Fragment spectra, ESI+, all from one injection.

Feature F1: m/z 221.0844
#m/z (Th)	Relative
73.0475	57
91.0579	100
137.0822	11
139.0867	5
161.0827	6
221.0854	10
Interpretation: Reads as metal adduct ion. Retention time: 30 s.

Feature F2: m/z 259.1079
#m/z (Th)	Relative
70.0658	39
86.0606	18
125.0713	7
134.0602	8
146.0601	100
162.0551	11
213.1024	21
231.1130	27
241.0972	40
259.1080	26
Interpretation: Ion C14H15N2O3+, likely [M+H]+ of C14H14N2O3; structure open. Retention time: 45 s.
Structure candidates for C14H14N2O3 [M+H]+, most likely first: 0.13 O=C1NC(=Cc2ccc(O)cc2)C(=O)N2CCCC12 (in silico); 0.03 O=C1C(=Cc2ccccc2)NC(=O)C2(O)CCCN12; 0.84 none of these
Assigned peaks: 70.0658 = C4H8N+ loss of C10H7NO3; 86.0606 = C4H8NO+ loss of C10H7NO2; 125.0713 = C6H9N2O+ loss of C8H6O2; 134.0602 = C8H8NO+ loss of C6H7NO2; 146.0601 = C9H8NO+ loss of C5H7NO2; 162.0551 = C9H8NO2+ loss of C5H7NO; 213.1024 = C13H13N2O+ loss of CH2O2; 231.1130 = C13H15N2O2+ loss of CO; 241.0972 = C14H13N2O2+ loss of H2O; 259.1080 = C14H15N2O3+ (precursor)

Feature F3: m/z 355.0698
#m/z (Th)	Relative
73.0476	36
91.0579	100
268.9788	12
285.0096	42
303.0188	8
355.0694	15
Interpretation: Reads as siloxane background ion. Retention time: 26 s.

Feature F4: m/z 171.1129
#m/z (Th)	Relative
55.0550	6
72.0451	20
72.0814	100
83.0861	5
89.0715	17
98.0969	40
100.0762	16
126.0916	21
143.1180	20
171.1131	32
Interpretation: Ion C8H15N2O2+, likely [M+H]+ of C8H14N2O2; structure open. Likely class: Carboxylic acids and derivatives. Retention time: 42 s.
Structure candidates for C8H14N2O2 [M+H]+, most likely first: 0.42 2-methyl-5-propan-2-yl-2,5-dihydropyrazine-3,6-diol, CC1N=C(O)C(C(C)C)N=C1O; 0.07 3-methyl-6-propylpiperazine-2,5-dione, CCCC1NC(=O)C(C)NC1=O; 0.03 2-(2-hydroxyethyl)-4-propyl-1,4-dihydroimidazol-5-one, CCCC1N=C(CCO)NC1=O; 0.48 none of these
Assigned peaks: 55.0550 = C4H7+ loss of C4H8N2O2; 72.0451 = C3H6NO+ loss of C5H9NO; 72.0814 = C4H10N+ loss of C4H5NO2; 83.0861 = C6H11+ loss of C2H4N2O2; 89.0715 = C3H9N2O+ loss of C5H6O; 98.0969 = C6H12N+ loss of C2H3NO2; 100.0762 = C5H10NO+ loss of C3H5NO; 126.0916 = C7H12NO+ loss of CH3NO; 143.1180 = C7H15N2O+ loss of CO; 171.1131 = C8H15N2O2+ (precursor)

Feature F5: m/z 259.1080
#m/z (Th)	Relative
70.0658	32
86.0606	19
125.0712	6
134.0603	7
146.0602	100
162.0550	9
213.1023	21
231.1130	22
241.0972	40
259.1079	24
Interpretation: Ion C14H15N2O3+, likely [M+H]+ of C14H14N2O3; structure open. Retention time: 40 s.
Structure candidates for C14H14N2O3 [M+H]+, most likely first: 0.13 O=C1NC(=Cc2ccc(O)cc2)C(=O)N2CCCC12 (in silico); 0.03 O=C1C(=Cc2ccccc2)NC(=O)C2(O)CCCN12; 0.84 none of these
Assigned peaks: 70.0658 = C4H8N+ loss of C10H7NO3; 86.0606 = C4H8NO+ loss of C10H7NO2; 125.0712 = C6H9N2O+ loss of C8H6O2; 134.0603 = C8H8NO+ loss of C6H7NO2; 146.0602 = C9H8NO+ loss of C5H7NO2; 162.0550 = C9H8NO2+ loss of C5H7NO; 213.1023 = C13H13N2O+ loss of CH2O2; 231.1130 = C13H15N2O2+ loss of CO; 241.0972 = C14H13N2O2+ loss of H2O; 259.1079 = C14H15N2O3+ (precursor)

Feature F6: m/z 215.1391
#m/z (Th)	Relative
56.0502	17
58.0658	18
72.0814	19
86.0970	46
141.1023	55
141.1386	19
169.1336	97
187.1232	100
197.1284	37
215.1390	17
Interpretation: Ion C10H19N2O3+, likely [M+H]+ of C10H18N2O3; structure open. Retention time: 35 s.
Structure candidates for C10H18N2O3 [M+H]+, most likely first: 0.16 CC(C)CC1NC(=O)C(C(C)O)NC1=O; 0.10 3-butan-2-yl-6-(1-hydroxyethyl)piperazine-2,5-dione, CCC(C)C1NC(=O)C(C(C)O)NC1=O (in silico); 0.74 none of these
Assigned peaks: 56.0502 = C3H6N+ loss of C7H13NO3; 58.0658 = C3H8N+ loss of C7H11NO3; 72.0814 = C4H10N+ loss of C6H9NO3; 86.0970 = C5H12N+ loss of C5H7NO3; 141.1023 = C7H13N2O+ loss of C3H6O2; 141.1386 = C8H17N2+ loss of C2H2O3; 169.1336 = C9H17N2O+ loss of CH2O2; 197.1284 = C10H17N2O2+ loss of H2O; 215.1390 = C10H19N2O3+ (precursor)

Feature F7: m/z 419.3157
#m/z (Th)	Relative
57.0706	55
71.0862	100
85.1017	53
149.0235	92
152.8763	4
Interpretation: Ion C26H43O4+, likely [M+H]+ of C26H42O4; structure open. Likely class: Benzene and substituted derivatives. Retention time: 29 s.
Structure candidates for C26H42O4 [M+H]+, most likely first: 0.30 Diisononyl phthalate, CC(C)CCCCCCOC(=O)c1ccccc1C(=O)OCCCCCCC(C)C; 0.05 Bis(3,5,5-trimethylhexyl) phthalate, CC(CCOC(=O)c1ccccc1C(=O)OCCC(C)CC(C)(C)C)CC(C)(C)C; 0.03 bis(2,4-dimethylheptyl) benzene-1,2-dicarboxylate, CCCC(C)CC(C)COC(=O)c1ccccc1C(=O)OCC(C)CC(C)CCC; 0.62 none of these
Assigned peaks: 57.0706 = C4H9+; 71.0862 = C5H11+; 85.1017 = C6H13+; 149.0235 = C8H5O3+

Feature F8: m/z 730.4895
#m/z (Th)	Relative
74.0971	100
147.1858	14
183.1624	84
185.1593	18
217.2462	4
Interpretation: Small ions: 74.0971 C4H12N+. Candidate ion formulas, none certain: C42H68NO9+ 0.41. Retention time: 45 s.

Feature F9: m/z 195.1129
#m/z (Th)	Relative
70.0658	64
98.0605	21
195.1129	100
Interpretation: [M+H]+ of C10H14N2O2; a weak lead is O=C1C2CCCN2C(=O)C2CCCN12 or something close to it. Retention time: 42 s.
Structure candidates for C10H14N2O2 [M+H]+, most likely first: 0.65 O=C1C2CCCN2C(=O)C2CCCN12; 0.35 none of these
Assigned peaks: 70.0658 = C4H8N+ loss of C6H7NO2; 98.0605 = C5H8NO+ loss of C5H7NO; 195.1129 = C10H15N2O2+ (precursor)

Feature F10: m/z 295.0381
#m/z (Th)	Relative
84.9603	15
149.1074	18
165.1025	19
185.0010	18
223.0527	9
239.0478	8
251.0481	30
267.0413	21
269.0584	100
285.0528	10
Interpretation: Reads as iron adduct ion (FeC11H15N2O4+). Retention time: 35 s.

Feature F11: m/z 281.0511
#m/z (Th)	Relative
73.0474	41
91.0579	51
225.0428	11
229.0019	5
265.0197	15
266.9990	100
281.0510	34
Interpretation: Reads as siloxane background ion. Retention time: 28 s.

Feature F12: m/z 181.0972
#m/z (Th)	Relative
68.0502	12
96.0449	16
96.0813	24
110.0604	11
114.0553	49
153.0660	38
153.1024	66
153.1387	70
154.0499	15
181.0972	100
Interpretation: Ion formula C9H13N2O2+; adduct and structure open. Retention time: 37 s.
Assigned peaks: 68.0502 = C4H6N+ loss of C5H7NO2; 96.0449 = C5H6NO+ loss of C4H7NO; 96.0813 = C6H10N+ loss of C3H3NO2; 110.0604 = C6H8NO+ loss of C3H5NO; 114.0553 = C5H8NO2+ loss of C4H5N; 153.0660 = C7H9N2O2+ loss of C2H4; 153.1024 = C8H13N2O+ loss of CO; 181.0972 = C9H13N2O2+ (precursor)

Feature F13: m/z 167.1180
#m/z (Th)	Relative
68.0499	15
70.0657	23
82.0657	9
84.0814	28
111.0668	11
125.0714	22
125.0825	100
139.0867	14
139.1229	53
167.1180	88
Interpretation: Ion formula C9H15N2O+; adduct and structure open. Retention time: 26 s.
Assigned peaks: 68.0499 = C4H6N+ loss of C5H9NO; 70.0657 = C4H8N+ loss of C5H7NO; 82.0657 = C5H8N+ loss of C4H7NO; 84.0814 = C5H10N+ loss of C4H5NO; 125.0714 = C6H9N2O+ loss of C3H6; 139.0867 = C7H11N2O+ loss of C2H4; 139.1229 = C8H15N2+ loss of CO; 167.1180 = C9H15N2O+ (precursor)

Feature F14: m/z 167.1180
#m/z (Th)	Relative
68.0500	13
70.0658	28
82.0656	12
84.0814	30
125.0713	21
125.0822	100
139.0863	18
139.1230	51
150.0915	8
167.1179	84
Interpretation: Ion formula C9H15N2O+; adduct and structure open. Retention time: 31 s.
Assigned peaks: 68.0500 = C4H6N+ loss of C5H9NO; 70.0658 = C4H8N+ loss of C5H7NO; 82.0656 = C5H8N+ loss of C4H7NO; 84.0814 = C5H10N+ loss of C4H5NO; 125.0713 = C6H9N2O+ loss of C3H6; 139.0863 = C7H11N2O+ loss of C2H4; 139.1230 = C8H15N2+ loss of CO; 150.0915 = C9H12NO+ loss of NH3; 167.1179 = C9H15N2O+ (precursor)

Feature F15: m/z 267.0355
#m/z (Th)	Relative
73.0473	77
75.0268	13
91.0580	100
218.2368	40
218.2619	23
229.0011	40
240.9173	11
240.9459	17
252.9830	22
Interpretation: Reads as iron adduct ion (FeC8H19O4S+). This scan alone may not settle the call. Retention time: 26 s.

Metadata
Species: Bacillus subtilis
This injection: treatment: untreated control
Dataset: ChemProp2-Xenobiotic Metabolism
Repository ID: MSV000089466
